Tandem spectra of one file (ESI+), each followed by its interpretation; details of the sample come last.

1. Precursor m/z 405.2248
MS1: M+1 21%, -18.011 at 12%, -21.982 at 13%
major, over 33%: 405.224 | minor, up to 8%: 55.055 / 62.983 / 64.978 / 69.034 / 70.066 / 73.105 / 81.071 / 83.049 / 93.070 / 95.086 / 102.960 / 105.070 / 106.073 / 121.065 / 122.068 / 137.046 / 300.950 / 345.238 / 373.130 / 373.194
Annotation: Low-mass fragments fit 137.046 C5H5N4O+, 121.065 C8H9O+, 105.070 C8H9+, 95.086 C7H11+, 93.070 C7H9+, 81.071 C6H9+, 70.066 C4H8N+, 69.034 C4H5O+, 55.055 C4H7+. Retention time: 395 s. CE 40.

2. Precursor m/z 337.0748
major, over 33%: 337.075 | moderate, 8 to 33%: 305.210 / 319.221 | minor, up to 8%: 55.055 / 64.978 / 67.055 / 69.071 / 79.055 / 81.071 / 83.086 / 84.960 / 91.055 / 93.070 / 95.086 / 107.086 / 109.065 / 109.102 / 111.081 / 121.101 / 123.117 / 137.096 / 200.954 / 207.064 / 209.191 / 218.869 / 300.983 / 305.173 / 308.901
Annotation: Low-mass fragments fit 123.117 C9H15+, 121.101 C9H13+, 109.102 C8H13+, 109.065 C7H9O+, 107.086 C8H11+, 95.086 C7H11+, 93.070 C7H9+, 91.055 C7H7+, 83.086 C6H11+, 81.071 C6H9+, 79.055 C6H7+, 69.071 C5H9+, 67.055 C5H7+, 55.055 C4H7+. The spectrum may be mixed. Retention time: 395 s. CE 40.

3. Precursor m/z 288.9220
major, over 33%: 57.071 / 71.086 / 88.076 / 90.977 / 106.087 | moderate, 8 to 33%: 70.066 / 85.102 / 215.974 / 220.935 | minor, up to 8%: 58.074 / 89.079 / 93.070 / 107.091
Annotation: Reads as inorganic or metal-containing ion. This scan alone may not settle the call. Estimated probability 0.78. The spectrum may be mixed. Retention time: 395 s. CE 40.

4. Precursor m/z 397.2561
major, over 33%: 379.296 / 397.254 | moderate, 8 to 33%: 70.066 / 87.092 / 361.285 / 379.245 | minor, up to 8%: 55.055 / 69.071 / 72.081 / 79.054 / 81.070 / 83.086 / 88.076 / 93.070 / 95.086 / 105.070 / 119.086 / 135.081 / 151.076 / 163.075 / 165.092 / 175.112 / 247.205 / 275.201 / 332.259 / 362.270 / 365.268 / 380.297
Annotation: Low-mass fragments fit 135.081 C9H11O+, 119.086 C9H11+, 105.070 C8H9+, 95.086 C7H11+, 88.076 C4H10NO+, 87.092 C4H11N2+, 83.086 C6H11+, 81.070 C6H9+, 70.066 C4H8N+, 69.071 C5H9+, 55.055 C4H7+. The spectrum may be mixed. Retention time: 395 s. CE 40.

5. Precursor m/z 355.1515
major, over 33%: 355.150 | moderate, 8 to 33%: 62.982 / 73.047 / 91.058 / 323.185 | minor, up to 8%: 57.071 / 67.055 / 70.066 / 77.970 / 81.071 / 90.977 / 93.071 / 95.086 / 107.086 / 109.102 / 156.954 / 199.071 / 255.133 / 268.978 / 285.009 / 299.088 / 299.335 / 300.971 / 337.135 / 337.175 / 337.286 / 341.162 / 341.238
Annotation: Low-mass fragments fit 109.102 C8H13+, 107.086 C8H11+, 95.086 C7H11+, 93.071 C7H9+, 70.066 C4H8N+, 67.055 C5H7+, 57.071 C4H9+. The spectrum may be mixed. Retention time: 395 s. CE 40.

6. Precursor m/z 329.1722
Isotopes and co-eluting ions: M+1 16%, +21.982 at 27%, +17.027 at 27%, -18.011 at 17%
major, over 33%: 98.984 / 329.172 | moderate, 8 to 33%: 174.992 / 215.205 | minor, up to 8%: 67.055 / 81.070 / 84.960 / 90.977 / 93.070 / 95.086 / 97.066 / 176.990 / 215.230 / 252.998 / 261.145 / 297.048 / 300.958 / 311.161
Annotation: Unknown. Retention time: 395 s. CE 40.

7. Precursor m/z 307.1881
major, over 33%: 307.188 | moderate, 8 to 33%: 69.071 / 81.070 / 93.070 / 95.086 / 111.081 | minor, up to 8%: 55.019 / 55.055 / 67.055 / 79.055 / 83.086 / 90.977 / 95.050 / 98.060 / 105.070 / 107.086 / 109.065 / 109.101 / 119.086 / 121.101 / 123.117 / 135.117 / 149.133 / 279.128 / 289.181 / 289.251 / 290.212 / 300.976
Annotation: Ion formula probably C16H28NaO4+. This spectrum alone may not be enough to confirm it. Estimated probability 0.58. The spectrum may be mixed. Retention time: 395 s. CE 40.
Peak assignments: 55.019: C3H3O+; 55.055: C4H7+; 67.055: C5H7+; 69.071: C5H9+; 79.055: C6H7+; 81.070: C6H9+; 83.086: C6H11+; 93.070: C7H9+; 95.050: C6H7O+; 95.086: C7H11+; 105.070: C8H9+; 107.086: C8H11+; 109.065: C7H9O+; 109.101: C8H13+; 111.081: C7H11O+; 119.086: C9H11+; 121.101: C9H13+; 123.117: C9H15+; 135.117: C10H15+; 149.133: C11H17+; 307.188: precursor

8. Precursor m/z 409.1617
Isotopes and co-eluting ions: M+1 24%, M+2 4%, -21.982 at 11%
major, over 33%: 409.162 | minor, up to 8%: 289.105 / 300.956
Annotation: Ion formula probably C22H26NaO6+. Estimated probability 0.81. Retention time: 396 s. CE 40.
Peak assignments: 289.105: C14H18NaO5+; 409.162: precursor

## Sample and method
Source: Triticum aestivum
Instrument: Thermo Q Exactive HF-X Orbitrap
Method: positive polarity, C18
Material: grain
Strain: Zhoumai 22
Extract: 80% methanol
This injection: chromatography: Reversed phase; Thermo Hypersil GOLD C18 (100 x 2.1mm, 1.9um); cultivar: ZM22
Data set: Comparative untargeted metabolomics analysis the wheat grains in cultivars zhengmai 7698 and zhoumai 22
